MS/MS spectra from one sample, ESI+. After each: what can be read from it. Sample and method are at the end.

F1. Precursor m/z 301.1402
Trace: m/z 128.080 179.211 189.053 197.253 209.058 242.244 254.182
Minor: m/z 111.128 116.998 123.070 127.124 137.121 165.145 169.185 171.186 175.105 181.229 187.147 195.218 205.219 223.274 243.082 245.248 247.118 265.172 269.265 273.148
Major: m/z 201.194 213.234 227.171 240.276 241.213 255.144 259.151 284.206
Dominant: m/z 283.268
Ion formula probably C16H22NaO4+. A better scan would help confirm this. Some main peaks are unassigned, so the spectrum may be mixed. Eluted at 10.2 min.

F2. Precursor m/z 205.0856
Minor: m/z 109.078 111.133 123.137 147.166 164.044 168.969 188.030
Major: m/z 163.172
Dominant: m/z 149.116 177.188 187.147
Ion formula probably C12H13O3+. A better scan would help confirm this. Some main peaks are unassigned, so the spectrum may be mixed. Eluted at 10.1 min.

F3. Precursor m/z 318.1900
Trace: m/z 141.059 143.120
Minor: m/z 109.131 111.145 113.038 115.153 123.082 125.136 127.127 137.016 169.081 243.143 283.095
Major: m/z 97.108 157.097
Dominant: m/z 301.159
The ion is C15H28NO6+. A better scan would help confirm this. Eluted at 10.1 min.

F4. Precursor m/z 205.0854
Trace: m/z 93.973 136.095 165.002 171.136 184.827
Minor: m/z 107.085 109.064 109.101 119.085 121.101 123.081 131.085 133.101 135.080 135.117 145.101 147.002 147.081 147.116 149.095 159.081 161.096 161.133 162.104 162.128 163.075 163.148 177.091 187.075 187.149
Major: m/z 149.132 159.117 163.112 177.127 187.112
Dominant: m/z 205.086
Ion formula probably C12H13O3+. A better scan would help confirm this. Eluted at 10.2 min.

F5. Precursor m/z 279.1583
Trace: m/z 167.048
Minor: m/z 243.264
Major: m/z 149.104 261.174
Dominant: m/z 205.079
The ion is C16H23O4+. A better scan would help confirm this. Some main peaks are unassigned, so the spectrum may be mixed. Eluted at 10.4 min.

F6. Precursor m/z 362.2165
Trace: m/z 109.053 136.988 139.152 151.103 232.251 281.096
Minor: m/z 97.122 101.121 111.121 123.098 157.140 181.036 215.169 285.250 302.230 303.005 326.333 343.327
Major: m/z 99.068 113.114 115.129 327.158 344.325
Dominant: m/z 345.191 [C17H29O7+ loss of NH3]
The ion is C17H32NO7+. A better scan would help confirm this. Confidence 0.94. Eluted at 10.2 min.

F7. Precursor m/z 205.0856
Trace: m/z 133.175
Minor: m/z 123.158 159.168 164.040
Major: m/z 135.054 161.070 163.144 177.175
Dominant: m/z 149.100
Ion formula probably C12H13O3+. A better scan would help confirm this. Some main peaks are unassigned, so the spectrum may be mixed. Eluted at 10.4 min.

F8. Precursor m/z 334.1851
Minor: m/z 98.108 100.960 133.146 142.066 258.932 271.957
Major: m/z 101.059 [C5H9O2+] 113.060 [C6H9O2+] 115.075 [C6H11O2+] 119.085 [C9H11+] 123.080 [C8H11O+] 125.059 128.165 131.070 [C6H11O3+] 157.088 [C11H11N+•] 169.086 [C9H13O3+] 183.059 316.189
Dominant: m/z 97.064 [C6H9O+] 99.044 [C5H7O2+]
C15H28NO7+; most likely C15H24O7 as [M+NH4]+. No structure assigned. A better scan would help confirm this. Confidence 0.72. Eluted at 10.4 min.

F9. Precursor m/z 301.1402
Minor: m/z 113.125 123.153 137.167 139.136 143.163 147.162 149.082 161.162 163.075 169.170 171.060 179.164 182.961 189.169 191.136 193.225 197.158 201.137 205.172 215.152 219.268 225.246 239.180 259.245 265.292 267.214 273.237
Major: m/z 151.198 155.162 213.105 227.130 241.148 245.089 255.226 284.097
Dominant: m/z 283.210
Ion formula probably C16H22NaO4+. A better scan would help confirm this. Some main peaks are unassigned, so the spectrum may be mixed. Eluted at 10.4 min.

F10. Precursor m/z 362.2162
Minor: m/z 101.849 120.089 132.138 170.967 179.040 181.124 191.087 207.969 250.882 269.304
Major: m/z 95.085 [C7H11+] 101.059 [C5H9O2+] 111.080 [C7H11O+] 115.075 [C6H11O2+] 119.085 [C9H11+] 123.080 [C8H11O+] 131.070 [C6H11O3+] 137.096 [C9H13O+] 157.085 [C8H13O3+]
Dominant: m/z 97.064 [C6H9O+] 99.044 [C5H7O2+] 113.060 [C6H9O2+]
C17H32NO7+; most likely C17H28O7 as [M+NH4]+. No structure assigned. Confidence 0.78. Eluted at 10.4 min.

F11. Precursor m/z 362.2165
Minor: m/z 100.093 109.101 [C8H13+] 131.070 [C6H11O3+] 181.849 187.803 230.790 234.189 246.767 256.017 293.825 302.325 343.696 344.219 344.254
Major: m/z 101.059 [C5H9O2+] 111.080 [C7H11O+] 115.075 [C6H11O2+] 119.085 [C9H11+] 120.089 121.101 [C9H13+] 123.080 [C8H11O+] 137.097 [C9H13O+] 157.086 [C8H13O3+] 269.303
Dominant: m/z 97.065 [C6H9O+] 99.044 [C5H7O2+] 113.059 [C6H9O2+]
Ion formula probably C17H32NO7+. Confidence 0.59. Eluted at 10.1 min.

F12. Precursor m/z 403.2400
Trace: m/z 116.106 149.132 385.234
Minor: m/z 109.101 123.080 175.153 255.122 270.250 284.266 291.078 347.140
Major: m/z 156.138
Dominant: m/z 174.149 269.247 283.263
Tentative formulas, best first: C23H35N2O2S+, score 0.63. If right, neutral C23H34N2O2S, [M+H]+. Assuming C23H35N2O2S+: assigned ions: 174.149 C9H20NO2+, 156.138 C9H18NO+, 123.080 C8H11O+, 109.101 C8H13+. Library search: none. Eluted at 10.3 min.

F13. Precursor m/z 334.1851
Major: m/z 113.059 [C6H9O2+] 115.075 [C6H11O2+] 120.089 123.080 [C8H11O+] 128.125 131.070 [C6H11O3+] 134.877 150.948 155.106 [C9H15O2+] 161.805 169.087 192.160 [C9H22NO3+] 252.309 281.966 316.227
Dominant: m/z 97.064 [C6H9O+] 99.044 [C5H7O2+] 101.059 [C5H9O2+] 316.191
C15H28NO7+; most likely C15H24O7 as [M+NH4]+. No structure assigned. A better scan would help confirm this. Confidence 0.75. Eluted at 10.2 min.

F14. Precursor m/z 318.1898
Trace: m/z 111.080 276.007
Minor: m/z 95.085 [C7H11+] 109.065 [C7H9O+] 109.101 [C8H13+] 111.044 [C6H7O2+] 113.059 [C6H9O2+] 123.080 [C8H11O+] 125.060 [C7H9O2+] 137.096 [C9H13O+] 141.091 [C8H13O2+] 143.070 [C7H11O3+] 145.050 [C6H9O4+] 165.090 [C10H13O2+] 169.086 [C9H13O3+] 189.128 [C13H17O+] 300.194
Major: m/z 97.064 [C6H9O+] 101.059 [C5H9O2+] 115.075 [C6H11O2+] 157.086 [C8H13O3+]
Dominant: m/z 99.044 [C5H7O2+]
C15H28NO6+; most likely C15H24O6 as [M+NH4]+. No structure assigned. Confidence 0.87. Eluted at 10.2 min.
Candidates for C15H24O6 [M+NH4]+, with the chance of each: CC=COC1C(C2COC(C)(C)O2)OC2OC(C)(C)OC21: 11%; something else: 89%

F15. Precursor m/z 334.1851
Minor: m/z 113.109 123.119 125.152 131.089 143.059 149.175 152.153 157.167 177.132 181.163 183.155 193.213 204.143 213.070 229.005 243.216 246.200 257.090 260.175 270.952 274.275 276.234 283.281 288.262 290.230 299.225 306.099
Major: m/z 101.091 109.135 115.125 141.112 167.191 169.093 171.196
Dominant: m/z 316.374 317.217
The ion is C15H28NO7+. A better scan would help confirm this. Some main peaks are unassigned, so the spectrum may be mixed. Eluted at 10.2 min.

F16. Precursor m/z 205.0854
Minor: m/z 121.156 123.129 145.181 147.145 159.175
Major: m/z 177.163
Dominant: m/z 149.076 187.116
Ion formula probably C12H13O3+. A better scan would help confirm this. Some main peaks are unassigned, so the spectrum may be mixed. Eluted at 10.2 min.

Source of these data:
Source: Homo sapiens
Acquired on: LTQ Orbitrap Velos
Run details: extract: chloroform/methanol lipid phase (MPLEx); method: lipidomics LC-MS/MS positive mode, LTQ Orbitrap Velos; treatment: mock infection (no virus); time: 8 h; material: hepatocarcinoma cell line cells
Project: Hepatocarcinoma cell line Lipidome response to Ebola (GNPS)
